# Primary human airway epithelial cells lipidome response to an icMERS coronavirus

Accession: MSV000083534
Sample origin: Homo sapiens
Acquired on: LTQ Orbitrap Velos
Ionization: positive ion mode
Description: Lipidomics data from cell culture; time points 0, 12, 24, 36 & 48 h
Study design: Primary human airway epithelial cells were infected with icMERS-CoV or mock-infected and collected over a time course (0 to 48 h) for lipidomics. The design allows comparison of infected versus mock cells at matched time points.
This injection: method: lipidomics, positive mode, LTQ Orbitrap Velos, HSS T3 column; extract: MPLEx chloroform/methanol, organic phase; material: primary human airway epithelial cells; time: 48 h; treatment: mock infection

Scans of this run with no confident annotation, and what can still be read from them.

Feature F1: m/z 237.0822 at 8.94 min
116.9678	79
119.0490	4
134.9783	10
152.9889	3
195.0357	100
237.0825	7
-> Probably not a sample metabolite as such: calcium adduct ion, CaC8H21O3S+. Confidence 0.93.

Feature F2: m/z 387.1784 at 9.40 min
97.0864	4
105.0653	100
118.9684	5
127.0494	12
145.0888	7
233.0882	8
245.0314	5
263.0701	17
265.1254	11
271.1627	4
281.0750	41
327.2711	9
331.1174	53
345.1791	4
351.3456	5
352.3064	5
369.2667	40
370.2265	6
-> Precursor loses C4H8 to 331.1174. Fragments with one fitting formula: 127.0494 C5H7N2O2+, 105.0653 C3H9N2O2+.

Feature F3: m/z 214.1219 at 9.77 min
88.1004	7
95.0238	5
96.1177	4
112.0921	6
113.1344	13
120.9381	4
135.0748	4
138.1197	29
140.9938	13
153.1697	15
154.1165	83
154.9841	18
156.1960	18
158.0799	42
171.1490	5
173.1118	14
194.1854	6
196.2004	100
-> No annotation.

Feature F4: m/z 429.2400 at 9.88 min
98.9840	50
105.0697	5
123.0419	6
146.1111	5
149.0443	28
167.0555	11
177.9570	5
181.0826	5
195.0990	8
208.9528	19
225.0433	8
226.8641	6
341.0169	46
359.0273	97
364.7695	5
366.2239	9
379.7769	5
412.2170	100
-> Reads as siloxane background ion. Confidence 0.95.

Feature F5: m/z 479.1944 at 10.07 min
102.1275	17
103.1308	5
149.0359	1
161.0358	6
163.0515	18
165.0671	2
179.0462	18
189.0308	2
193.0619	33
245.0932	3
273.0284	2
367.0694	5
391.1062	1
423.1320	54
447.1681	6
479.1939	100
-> Ion formula probably C21H37O8P2+. Confidence 0.63.
Peak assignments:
- 479.1939: precursor
- 447.1681: C20H33O7P2+
- 423.1320: C17H29O8P2+
- 367.0694: C13H21O8P2+
- 245.0932: C11H18O4P+
- 193.0619: C7H14O4P+
- 179.0462: C6H12O4P+
- 165.0671: C6H14O3P+
- 163.0515: C6H12O3P+
- 161.0358: C6H10O3P+

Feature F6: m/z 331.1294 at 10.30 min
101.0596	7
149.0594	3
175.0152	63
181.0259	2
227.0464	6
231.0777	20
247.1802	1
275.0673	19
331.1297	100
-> Ion formula probably C15H24O6P+. Confidence 0.50.
Chance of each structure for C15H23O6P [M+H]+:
- CCCCOP(=O)(OCC1(CO)COC1)Oc1ccccc1 (in silico) 0.15
- other 0.85
Peak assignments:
- 331.1297: precursor
- 275.0673: C11H16O6P+
- 231.0777: C10H16O4P+
- 227.0464: C10H12O4P+
- 175.0152: C6H8O4P+
- 149.0594: C9H9O2+
- 101.0596: C5H9O2+

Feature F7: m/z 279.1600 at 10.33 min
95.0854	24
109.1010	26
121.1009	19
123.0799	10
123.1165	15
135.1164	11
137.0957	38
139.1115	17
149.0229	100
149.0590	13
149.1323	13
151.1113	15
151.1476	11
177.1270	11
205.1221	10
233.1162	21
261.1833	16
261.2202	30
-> Formula candidates: C13H27O4S+ (77% of fragment height). Fragments with one fitting formula: 151.1476 C11H19+, 151.1113 C10H15O+, 149.1323 C11H17+, 139.1115 C9H15O+, 137.0957 C9H13O+, 135.1164 C10H15+, 123.1165 C9H15+, 121.1009 C9H13+, 109.1010 C8H13+, 95.0854 C7H11+.

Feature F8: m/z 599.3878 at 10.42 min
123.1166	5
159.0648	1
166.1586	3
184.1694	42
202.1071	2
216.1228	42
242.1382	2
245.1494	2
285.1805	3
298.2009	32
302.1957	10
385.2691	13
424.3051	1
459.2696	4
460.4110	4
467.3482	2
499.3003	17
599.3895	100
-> Formula candidates: C31H55N2O9+ (96% of fragment height). Assuming C31H55N2O9+: peaks explained: 499.3003 C25H43N2O8+, 467.3482 C26H47N2O5+, 459.2696 C22H39N2O8+, 385.2691 C20H37N2O5+, 302.1957 C15H28NO5+, 298.2009 C16H28NO4+, 285.1805 C14H25N2O4+, 242.1382 C12H20NO4+, 216.1228 C10H18NO4+, 202.1071 C9H16NO4+, 184.1694 C11H22NO+, 166.1586 C11H20N+, 123.1166 C9H15+.
